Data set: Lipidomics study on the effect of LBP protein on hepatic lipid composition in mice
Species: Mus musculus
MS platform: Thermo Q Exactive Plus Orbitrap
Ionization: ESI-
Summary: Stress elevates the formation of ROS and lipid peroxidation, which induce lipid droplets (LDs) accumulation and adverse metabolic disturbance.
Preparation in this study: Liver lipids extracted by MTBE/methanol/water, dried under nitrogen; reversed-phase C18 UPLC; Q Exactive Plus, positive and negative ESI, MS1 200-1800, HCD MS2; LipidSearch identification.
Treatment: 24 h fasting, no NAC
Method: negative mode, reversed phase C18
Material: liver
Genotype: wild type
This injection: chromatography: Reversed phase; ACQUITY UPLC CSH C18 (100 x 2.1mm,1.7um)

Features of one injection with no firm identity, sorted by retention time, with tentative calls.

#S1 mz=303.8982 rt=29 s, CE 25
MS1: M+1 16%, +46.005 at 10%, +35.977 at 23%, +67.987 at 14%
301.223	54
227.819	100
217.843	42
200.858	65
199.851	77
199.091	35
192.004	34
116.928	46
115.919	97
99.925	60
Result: Reads as inorganic or metal-containing ion. Estimated probability 0.65.

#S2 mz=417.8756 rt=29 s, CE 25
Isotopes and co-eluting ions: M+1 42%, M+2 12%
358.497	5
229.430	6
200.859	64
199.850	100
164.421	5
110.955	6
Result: Reads as inorganic or metal-containing ion. A better scan would help confirm this. Estimated probability 0.78.

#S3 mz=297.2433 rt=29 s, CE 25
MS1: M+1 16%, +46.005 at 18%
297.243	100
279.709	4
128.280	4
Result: Ion formula C18H33O3-; adduct and structure open. A better scan would help confirm this.

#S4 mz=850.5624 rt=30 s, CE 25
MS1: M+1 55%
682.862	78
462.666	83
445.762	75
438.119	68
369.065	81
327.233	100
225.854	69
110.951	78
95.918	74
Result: Ion formula C47H81NO10P-; adduct and structure open. A better scan would help confirm this. Some main peaks are unassigned, so the spectrum may be mixed.

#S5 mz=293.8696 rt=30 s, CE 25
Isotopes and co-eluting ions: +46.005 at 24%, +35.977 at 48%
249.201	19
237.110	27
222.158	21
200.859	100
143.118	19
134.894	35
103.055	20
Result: Reads as inorganic or metal-containing ion. Estimated probability 0.80.

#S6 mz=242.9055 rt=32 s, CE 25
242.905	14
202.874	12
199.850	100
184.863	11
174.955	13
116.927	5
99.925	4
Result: Reads as inorganic or metal-containing ion. Estimated probability 0.80.

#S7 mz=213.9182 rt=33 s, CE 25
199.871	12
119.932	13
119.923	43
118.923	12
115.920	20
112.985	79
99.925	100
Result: Reads as inorganic or metal-containing ion. Estimated probability 0.80. The spectrum may be mixed.

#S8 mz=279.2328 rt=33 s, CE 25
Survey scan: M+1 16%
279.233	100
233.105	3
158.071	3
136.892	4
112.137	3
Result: Ion formula probably C18H31O2-.

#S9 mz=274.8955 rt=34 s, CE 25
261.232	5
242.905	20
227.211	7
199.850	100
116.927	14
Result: Reads as inorganic or metal-containing ion. Estimated probability 0.80.

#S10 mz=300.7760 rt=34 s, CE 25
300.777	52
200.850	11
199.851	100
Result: Reads as inorganic or metal-containing ion. Estimated probability 0.65. The spectrum may be mixed.

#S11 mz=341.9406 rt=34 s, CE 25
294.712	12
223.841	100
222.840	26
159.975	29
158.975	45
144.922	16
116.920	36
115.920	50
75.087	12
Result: Reads as inorganic or metal-containing ion. Estimated probability 0.80.

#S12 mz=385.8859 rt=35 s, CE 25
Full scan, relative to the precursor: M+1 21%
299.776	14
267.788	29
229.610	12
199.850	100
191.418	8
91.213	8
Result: Reads as inorganic or metal-containing ion. A better scan would help confirm this. Estimated probability 0.78.

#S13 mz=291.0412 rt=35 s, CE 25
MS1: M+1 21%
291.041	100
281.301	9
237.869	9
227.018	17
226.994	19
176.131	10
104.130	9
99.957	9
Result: Reads as inorganic or metal-containing ion. A better scan would help confirm this. Estimated probability 0.78.

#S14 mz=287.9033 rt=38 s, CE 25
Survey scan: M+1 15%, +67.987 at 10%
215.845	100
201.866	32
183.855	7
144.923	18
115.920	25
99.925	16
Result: Reads as inorganic or metal-containing ion. Estimated probability 0.80.

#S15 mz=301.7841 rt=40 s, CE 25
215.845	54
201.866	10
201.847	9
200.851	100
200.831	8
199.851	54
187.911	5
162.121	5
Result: Reads as inorganic or metal-containing ion. Estimated probability 0.80. The spectrum may be mixed.

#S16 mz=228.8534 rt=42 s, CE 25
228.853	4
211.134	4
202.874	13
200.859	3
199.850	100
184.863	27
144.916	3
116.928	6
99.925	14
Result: Reads as inorganic or metal-containing ion. Estimated probability 0.80. The spectrum may be mixed.

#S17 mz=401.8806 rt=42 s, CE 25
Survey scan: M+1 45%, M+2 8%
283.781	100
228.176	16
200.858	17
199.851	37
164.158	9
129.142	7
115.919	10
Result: Reads as inorganic or metal-containing ion. Estimated probability 0.80.

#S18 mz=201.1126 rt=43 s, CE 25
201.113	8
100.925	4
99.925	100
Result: Ion formula probably C10H17O4-. A better scan would help confirm this. The spectrum may be mixed.

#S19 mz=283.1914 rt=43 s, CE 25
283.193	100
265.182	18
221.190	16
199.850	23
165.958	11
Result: Ion C16H27O4-, likely [M-H]- of C16H28O4; structure open.

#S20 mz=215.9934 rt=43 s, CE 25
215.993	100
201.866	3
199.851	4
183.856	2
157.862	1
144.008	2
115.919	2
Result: Reads as inorganic or metal-containing ion. Estimated probability 0.80. The spectrum may be mixed.

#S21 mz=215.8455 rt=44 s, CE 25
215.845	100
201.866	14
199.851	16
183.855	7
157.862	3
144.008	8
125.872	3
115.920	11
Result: Reads as inorganic or metal-containing ion. Estimated probability 0.80. The spectrum may be mixed.

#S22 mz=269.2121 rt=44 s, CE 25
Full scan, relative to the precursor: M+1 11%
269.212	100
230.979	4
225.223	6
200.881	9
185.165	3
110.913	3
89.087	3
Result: Ion formula C16H29O3-; adduct and structure open. A better scan would help confirm this.
